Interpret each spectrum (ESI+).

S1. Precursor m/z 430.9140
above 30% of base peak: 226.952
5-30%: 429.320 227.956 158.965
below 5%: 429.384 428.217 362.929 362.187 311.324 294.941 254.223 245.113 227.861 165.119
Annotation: Likely inorganic or metal-containing ion. Observed at 12.0 min.

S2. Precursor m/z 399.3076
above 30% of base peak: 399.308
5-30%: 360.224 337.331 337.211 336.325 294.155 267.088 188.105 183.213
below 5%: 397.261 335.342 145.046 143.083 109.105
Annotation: Ion formula probably C21H44NaO5+. Another ion of the same compound would help confirm this. Observed at 7.0 min.

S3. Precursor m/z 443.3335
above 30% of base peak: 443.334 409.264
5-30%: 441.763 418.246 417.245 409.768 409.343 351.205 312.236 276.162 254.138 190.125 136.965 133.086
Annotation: Composition C23H48NaO6+; not identified further. Another ion of the same compound would help confirm this. Observed at 6.7 min.

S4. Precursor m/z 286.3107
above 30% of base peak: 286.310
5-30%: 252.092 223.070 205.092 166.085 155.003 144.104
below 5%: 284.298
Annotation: Ion formula probably C18H40NO+. A better scan would help confirm this. Observed at 6.7 min.

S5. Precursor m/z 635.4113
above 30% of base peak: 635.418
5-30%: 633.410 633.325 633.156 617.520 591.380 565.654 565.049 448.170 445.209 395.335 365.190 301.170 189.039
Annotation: Ion formula probably C31H64KO10+. Another ion of the same compound would help confirm this. Observed at 6.5 min.

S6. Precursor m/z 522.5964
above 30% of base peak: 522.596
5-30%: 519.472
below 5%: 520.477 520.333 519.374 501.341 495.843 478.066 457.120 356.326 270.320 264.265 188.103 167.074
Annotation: Ion formula probably C36H76N+. A better scan would help confirm this. Observed at 9.7 min.

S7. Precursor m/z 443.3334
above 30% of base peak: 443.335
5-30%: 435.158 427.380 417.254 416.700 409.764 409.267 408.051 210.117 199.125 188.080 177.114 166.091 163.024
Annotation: Composition C23H48NaO6+; not identified further. Another ion of the same compound would help confirm this. Observed at 6.8 min.

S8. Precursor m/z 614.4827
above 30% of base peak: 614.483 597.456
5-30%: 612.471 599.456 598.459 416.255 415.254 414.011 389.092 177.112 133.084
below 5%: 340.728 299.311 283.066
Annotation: Composition C31H68NO10+; not identified further. A better scan would help confirm this. Observed at 6.5 min.

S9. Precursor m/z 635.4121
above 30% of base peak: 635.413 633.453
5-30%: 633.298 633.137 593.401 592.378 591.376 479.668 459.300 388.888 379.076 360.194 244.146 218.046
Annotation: Ion formula probably C31H64KO10+. Another ion of the same compound would help confirm this. Observed at 7.0 min.

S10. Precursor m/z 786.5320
above 30% of base peak: 786.529 [C42H77NO10P+ precursor] 610.498 [C36H69NO4P+]
5-30%: 784.466 768.563 631.796 611.503 452.425 [C32H54N+] 445.431 442.450 311.252 289.931 259.233 181.174 159.041 [C3H12O5P+]
Annotation: Ion formula probably C42H77NO10P+. Observed at 9.3 min.

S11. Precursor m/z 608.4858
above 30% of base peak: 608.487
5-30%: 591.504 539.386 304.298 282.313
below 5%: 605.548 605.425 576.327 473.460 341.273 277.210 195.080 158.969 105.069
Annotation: Ion formula probably C34H67NNaO6+. Another ion of the same compound would help confirm this. Observed at 10.2 min.

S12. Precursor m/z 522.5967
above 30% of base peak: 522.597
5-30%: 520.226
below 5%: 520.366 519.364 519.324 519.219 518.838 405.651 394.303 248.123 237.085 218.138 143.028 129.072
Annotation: Ion formula probably C36H76N+. A better scan would help confirm this. Observed at 8.4 min.

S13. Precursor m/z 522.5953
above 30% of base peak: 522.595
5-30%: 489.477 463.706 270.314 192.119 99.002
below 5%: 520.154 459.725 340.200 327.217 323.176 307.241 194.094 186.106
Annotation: Ion formula probably C36H76N+. A better scan would help confirm this. Observed at 9.0 min.

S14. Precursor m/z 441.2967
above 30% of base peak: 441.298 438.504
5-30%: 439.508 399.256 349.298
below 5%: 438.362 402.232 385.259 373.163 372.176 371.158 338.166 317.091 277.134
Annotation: Ion formula probably C26H42NaO4+. A better scan would help confirm this. Observed at 10.7 min.

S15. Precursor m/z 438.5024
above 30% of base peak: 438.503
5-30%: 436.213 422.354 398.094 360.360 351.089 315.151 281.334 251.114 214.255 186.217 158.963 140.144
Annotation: Ion formula probably C30H64N+. A better scan would help confirm this. Observed at 10.6 min.

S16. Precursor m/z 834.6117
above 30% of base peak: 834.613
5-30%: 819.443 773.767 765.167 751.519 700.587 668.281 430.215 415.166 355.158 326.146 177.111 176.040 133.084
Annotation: Ion formula probably C48H84NO10+. The call may need more than this one scan. Observed at 6.4 min.

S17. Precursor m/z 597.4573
above 30% of base peak: 597.456 [C31H65O10+ precursor] 595.379 415.250 [C18H39O10+] 133.087 [C6H13O3+]
5-30%: 553.419 416.263 377.324 [C21H45O5+] 315.291 [C19H39O3+] 309.193 [C14H29O7+] 271.261 [C17H35O2+] 221.138 [C10H21O5+] 178.117 177.113 [C8H17O4+] 125.127
Annotation: Ion formula probably C31H65O10+. Observed at 6.5 min.
Chance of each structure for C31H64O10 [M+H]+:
- CCCCCCCCCCCCCOCCOCCOCCOCCOCCOCCOCCOCCOCCO 14%
- COCCCCCCC(OC)C(CCCCCCCCOCCOCCOCCOCCOCCOCCO)OC 8%
- CCCCCCCC(CCCCC)OCCOCCOCCOCCOCCOCCOCCOCCOCCO 4%
- CC(C)CCCCCCCCCCOCCOCCOCCOCCOCCOCCOCCOCCOCCO 4%
- other 70%

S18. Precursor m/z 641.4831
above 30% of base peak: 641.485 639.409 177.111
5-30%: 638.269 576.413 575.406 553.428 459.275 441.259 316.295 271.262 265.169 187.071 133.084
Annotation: Ion formula probably C33H69O11+. A better scan would help confirm this. Observed at 6.4 min.

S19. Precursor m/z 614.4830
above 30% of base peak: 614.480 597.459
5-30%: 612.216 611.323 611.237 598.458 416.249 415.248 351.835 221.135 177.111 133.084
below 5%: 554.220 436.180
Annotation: Composition C31H68NO10+; not identified further. A better scan would help confirm this. Observed at 6.5 min.

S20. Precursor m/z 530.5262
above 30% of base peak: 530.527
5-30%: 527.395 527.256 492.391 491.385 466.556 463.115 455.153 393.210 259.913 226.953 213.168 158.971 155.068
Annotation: Ion formula probably C34H69NNaO+. Another ion of the same compound would help confirm this. Observed at 11.9 min.

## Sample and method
Sample origin: Cyanobacteria
Mass spectrometer: maXis
Study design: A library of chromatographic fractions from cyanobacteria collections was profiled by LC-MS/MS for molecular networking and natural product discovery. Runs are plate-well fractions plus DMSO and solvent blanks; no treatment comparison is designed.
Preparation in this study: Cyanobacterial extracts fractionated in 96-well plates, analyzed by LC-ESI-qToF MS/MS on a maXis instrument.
Method: LC-ESI-qToF MS/MS, maXis
Study: Cyanobacteria
Repository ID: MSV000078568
